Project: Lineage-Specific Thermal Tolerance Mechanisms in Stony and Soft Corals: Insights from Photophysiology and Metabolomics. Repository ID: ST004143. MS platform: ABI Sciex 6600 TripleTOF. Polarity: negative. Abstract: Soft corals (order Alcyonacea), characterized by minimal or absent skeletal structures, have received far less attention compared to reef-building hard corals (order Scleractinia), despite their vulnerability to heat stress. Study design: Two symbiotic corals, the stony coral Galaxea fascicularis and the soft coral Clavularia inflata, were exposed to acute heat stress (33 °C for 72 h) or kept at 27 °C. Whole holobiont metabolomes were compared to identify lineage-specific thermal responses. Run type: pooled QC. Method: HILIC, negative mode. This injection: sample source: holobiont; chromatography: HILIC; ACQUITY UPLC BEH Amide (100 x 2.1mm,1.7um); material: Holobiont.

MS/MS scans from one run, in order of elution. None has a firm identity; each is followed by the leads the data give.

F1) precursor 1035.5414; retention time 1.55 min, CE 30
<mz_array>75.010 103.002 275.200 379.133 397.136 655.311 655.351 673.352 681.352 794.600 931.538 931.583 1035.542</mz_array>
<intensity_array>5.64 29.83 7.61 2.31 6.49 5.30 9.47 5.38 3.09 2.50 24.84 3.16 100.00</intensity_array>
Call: Low-mass fragments fit 103.002 C3H3O4-, 75.010 C2H3O3-.

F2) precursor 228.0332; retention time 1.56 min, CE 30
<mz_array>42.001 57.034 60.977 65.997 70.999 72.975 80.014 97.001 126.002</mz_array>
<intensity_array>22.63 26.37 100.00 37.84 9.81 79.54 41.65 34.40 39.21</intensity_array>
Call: Tentative composition C9H10NO4S-. Confidence 0.51.
Peaks: 126.002 C5H4NOS-; 80.014 C4H2NO-; 72.975 C2HOS-; 65.997 C3NO-; 57.034 C3H5O-

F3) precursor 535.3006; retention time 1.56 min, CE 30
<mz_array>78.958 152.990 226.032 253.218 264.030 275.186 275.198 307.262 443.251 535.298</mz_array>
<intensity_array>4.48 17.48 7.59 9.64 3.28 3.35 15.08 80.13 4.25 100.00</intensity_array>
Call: A weak lead: LPG 20:2, C26H49O9P, [M-H]-. Confidence 0.58.
Peaks: 535.298 C26H48O9P- (precursor); 307.262 C20H35O2-; 275.198 C18H27O2-; 275.186 C14H27O5-; 253.218 C16H29O2-; 78.958 O3P-

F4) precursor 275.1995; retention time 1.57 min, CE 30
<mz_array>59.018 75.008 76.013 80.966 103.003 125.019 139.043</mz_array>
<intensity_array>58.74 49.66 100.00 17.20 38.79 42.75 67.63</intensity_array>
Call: Tentative composition C18H27O2-. This scan alone may not settle the call. Some main peaks are unassigned, so the spectrum may be mixed. The spectrum may be mixed.

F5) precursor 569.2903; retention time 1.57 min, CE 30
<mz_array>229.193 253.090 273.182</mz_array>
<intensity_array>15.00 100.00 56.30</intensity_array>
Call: A weak lead: MGMG 18:5, C27H42O9, [M+CH3COO]-. Confidence 0.57.
Peaks: 253.090 C9H17O8-

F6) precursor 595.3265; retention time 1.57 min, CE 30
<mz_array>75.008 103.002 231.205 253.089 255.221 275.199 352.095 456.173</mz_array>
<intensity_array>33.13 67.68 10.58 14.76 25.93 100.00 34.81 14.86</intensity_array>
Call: Tentative composition C28H52O11P-. Another ion of the same compound would help confirm this. Confidence 0.76.
Peaks: 275.199 C18H27O2-; 253.089 C16H13O3-; 103.002 C3H3O4-; 75.008 C2H3O3-

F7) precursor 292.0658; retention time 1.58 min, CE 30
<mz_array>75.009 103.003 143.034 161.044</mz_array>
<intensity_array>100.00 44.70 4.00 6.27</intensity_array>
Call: Ranked ion formulas (unconfirmed): C10H14NO9- (100% of fragment height). Top candidate: [M-H]- of C10H15NO9. Under C10H14NO9-: peaks explained: 161.044 C6H9O5-, 143.034 C6H7O4-, 103.003 C3H3O4-, 75.009 C2H3O3-.

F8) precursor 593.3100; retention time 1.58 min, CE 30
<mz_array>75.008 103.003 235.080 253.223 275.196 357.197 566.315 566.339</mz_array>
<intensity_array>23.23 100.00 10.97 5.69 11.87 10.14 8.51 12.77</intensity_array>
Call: Low-mass fragments fit 103.003 C3H3O4-, 75.008 C2H3O3-. Ranked ion formulas (unconfirmed): C32H51O6P2- (77% of fragment height).

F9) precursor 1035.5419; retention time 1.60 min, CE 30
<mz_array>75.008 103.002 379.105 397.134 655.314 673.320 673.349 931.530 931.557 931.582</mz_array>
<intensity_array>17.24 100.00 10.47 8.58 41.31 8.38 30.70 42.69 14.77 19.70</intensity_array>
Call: Low-mass fragments fit 103.002 C3H3O4-, 75.008 C2H3O3-.

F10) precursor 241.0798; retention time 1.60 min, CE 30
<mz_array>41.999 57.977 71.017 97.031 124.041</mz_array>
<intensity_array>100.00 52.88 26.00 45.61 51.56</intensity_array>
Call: Likely formula C10H14N2O5 ([M-H]-, ion C10H13N2O5-). This scan alone may not settle the call. Confidence 0.75.
Possible structures for C10H14N2O5 [M-H]- (probability): Thymidine, Cc1cn(C2CC(O)C(CO)O2)c(=O)[nH]c1=O: 19%; Cc1cn(CC2OCC(CO)O2)c(=O)[nH]c1=O: 5%; CC1(C2CC(O)C(CO)O2)C=NC(=O)NC1=O: 4%; Cc1cn(CC2COC(CO)O2)c(=O)[nH]c1=O: 4%; something else: 68%
Peaks: 124.041 C6H6NO2-; 97.031 C5H5O2-; 41.999 CNO-

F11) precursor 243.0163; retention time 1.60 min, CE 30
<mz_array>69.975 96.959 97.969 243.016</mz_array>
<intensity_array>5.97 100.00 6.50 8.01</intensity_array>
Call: Likely formula C6H12O8S ([M-H]-, ion C6H11O8S-). This scan alone may not settle the call. Confidence 0.92.
Possible structures for C6H12O8S [M-H]- (probability): CC1OC(OS(=O)(=O)O)C(O)C(O)C1O: 11%; CC1OC(O)C(O)C(OS(=O)(=O)O)C1O: 7%; [(2S)-3,4,5-trihydroxyoxan-2-yl]methyl hydrogen sulfate, O=S(=O)(O)OCC1OCC(O)C(O)C1O: 5%; CC(OS(=O)(=O)O)C(O)C(O)C(O)C=O: 4%; something else: 73%
Peaks: 243.016 C6H11O8S- (precursor); 96.959 HO4S-

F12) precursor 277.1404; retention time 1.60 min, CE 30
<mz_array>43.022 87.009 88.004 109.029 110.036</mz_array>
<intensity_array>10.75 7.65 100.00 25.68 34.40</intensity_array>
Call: Tentative composition C16H21O4-. This scan alone may not settle the call. Some main peaks are unassigned, so the spectrum may be mixed. The spectrum may be mixed.

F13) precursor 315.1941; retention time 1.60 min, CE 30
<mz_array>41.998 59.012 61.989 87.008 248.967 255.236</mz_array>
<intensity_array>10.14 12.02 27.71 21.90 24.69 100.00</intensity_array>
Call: The ion is C20H27O3-. This scan alone may not settle the call. Some main peaks are unassigned, so the spectrum may be mixed.

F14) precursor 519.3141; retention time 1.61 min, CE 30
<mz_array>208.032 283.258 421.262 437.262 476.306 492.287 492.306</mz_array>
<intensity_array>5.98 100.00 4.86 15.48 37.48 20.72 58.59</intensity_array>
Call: Precursor loses HCN to 492.306, HNCO to 476.306.

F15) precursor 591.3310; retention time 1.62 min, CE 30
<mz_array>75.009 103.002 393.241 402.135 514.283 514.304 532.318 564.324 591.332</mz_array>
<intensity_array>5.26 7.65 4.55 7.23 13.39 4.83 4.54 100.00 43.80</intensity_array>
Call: Precursor loses HCN to 564.324. Low-mass fragments fit 103.002 C3H3O4-, 75.009 C2H3O3-.

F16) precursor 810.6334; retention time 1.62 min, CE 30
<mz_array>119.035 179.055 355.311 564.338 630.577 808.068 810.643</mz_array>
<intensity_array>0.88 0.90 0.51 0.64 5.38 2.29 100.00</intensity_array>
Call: Likely the lipid HexCer 41:2;O3 (C47H89NO9, [M-H]-). Confidence 0.76.
Peaks: 810.643 C47H88NO9- (precursor); 630.577 C41H76NO3-; 179.055 C6H11O6-; 119.035 C4H7O4-

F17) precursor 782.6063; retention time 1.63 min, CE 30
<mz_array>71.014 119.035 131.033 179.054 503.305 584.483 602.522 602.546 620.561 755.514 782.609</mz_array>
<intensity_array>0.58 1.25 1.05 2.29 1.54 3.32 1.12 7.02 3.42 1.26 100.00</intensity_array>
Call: Likely formula C45H85NO9 ([M-H]-, ion C45H84NO9-). Confidence 0.84.
Peaks: 782.609 C45H84NO9- (precursor); 620.561 C39H74NO4-; 602.546 C39H72NO3-; 584.483 C34H66NO6-; 179.054 C6H11O6-; 119.035 C4H7O4-; 71.014 C3H3O2-

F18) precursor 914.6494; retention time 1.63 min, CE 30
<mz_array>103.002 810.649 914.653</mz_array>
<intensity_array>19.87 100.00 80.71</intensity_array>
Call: Tentative composition C50H93NO11P-. Another ion of the same compound would help confirm this.

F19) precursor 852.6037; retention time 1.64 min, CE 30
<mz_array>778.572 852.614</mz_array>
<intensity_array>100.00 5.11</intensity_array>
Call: Tentative composition C48H87NO9P-. Confidence 0.51.
Peaks: 852.614 C48H87NO9P- (precursor); 778.572 C45H81NO7P- (C3H6O2 lost)

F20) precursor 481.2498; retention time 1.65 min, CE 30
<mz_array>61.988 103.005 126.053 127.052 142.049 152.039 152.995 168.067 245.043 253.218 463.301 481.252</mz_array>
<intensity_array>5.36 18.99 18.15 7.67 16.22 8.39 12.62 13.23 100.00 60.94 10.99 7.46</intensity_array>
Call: Tentative composition C22H42O9P-. This scan alone may not settle the call. Confidence 0.79.
Peaks: 481.252 C22H42O9P- (precursor); 253.218 C16H29O2-; 152.995 C3H6O5P-; 127.052 C3H12O3P-; 103.005 C3H3O4-

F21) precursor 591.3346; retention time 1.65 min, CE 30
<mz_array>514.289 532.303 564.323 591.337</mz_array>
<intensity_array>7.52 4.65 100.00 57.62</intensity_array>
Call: Precursor loses HCN to 564.323.

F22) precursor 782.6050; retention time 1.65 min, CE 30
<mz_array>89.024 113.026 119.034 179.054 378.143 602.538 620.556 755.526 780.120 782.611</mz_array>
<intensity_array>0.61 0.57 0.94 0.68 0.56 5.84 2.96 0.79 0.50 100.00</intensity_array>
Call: Likely the lipid HexCer 39:2;O3 (C45H85NO9, [M-H]-). This scan alone may not settle the call. Confidence 0.86.
Peaks: 782.611 C45H84NO9- (precursor); 620.556 C39H74NO4-; 602.538 C35H72NO6-; 179.054 C6H11O6-; 119.034 C4H7O4-; 113.026 C5H5O3-; 89.024 C3H5O3-

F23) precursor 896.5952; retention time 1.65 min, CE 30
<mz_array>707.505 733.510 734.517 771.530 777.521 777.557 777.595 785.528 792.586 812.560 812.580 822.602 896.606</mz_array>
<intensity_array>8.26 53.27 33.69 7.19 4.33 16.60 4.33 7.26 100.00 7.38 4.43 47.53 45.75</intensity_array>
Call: A weak lead: HexCer 39:2;O3, C45H85NO9, [M+CF3COO]-. Another ion of the same compound would help confirm this. Confidence 0.55.
Peaks: 896.606 C47H85F3NO11- (precursor); 822.602 C45H83F3NO8- (C2H2O3 lost)

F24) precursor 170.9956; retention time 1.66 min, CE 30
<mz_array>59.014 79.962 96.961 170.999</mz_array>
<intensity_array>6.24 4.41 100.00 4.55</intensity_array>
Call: Tentative composition C3H7O6S-. Confidence 0.82.
Peaks: 96.961 HO4S- (C3H6O2 lost); 59.014 C2H3O2-

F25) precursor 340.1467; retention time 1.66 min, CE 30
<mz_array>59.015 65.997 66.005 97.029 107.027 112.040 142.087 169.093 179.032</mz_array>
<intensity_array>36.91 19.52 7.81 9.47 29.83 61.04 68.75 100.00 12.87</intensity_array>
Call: Tentative composition C17H23O7-. The selected precursor is its M+1 isotope peak.

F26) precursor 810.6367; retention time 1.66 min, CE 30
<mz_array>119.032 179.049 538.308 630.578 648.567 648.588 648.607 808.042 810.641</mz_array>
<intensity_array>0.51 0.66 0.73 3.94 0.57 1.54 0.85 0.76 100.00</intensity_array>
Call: Tentative composition C47H88NO9-. Confidence 0.54.
Peaks: 810.641 C47H88NO9- (precursor); 648.607 C45H78NO-; 648.588 C41H78NO4-; 648.567 C44H74NO2-; 630.578 C41H76NO3-; 179.049 C13H7O-

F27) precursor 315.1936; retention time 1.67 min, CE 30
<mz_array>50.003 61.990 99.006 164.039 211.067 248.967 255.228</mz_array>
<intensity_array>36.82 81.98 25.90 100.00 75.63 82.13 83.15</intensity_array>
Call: The ion is C20H27O3-. This scan alone may not settle the call. Some main peaks are unassigned, so the spectrum may be mixed.

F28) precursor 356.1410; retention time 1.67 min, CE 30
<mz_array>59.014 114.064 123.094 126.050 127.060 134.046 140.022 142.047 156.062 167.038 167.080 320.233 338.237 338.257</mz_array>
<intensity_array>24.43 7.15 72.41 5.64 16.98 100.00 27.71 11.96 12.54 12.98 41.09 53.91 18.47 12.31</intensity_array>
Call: Low-mass fragments fit 123.094 C7H11N2-, 59.014 C2H3O2-.

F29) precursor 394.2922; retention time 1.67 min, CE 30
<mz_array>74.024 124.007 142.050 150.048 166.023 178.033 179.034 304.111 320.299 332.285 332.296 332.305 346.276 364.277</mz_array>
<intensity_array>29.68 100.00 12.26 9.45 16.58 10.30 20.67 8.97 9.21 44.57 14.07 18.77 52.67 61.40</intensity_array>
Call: Tentative composition C23H40NO4-. This scan alone may not settle the call. The spectrum may be mixed.
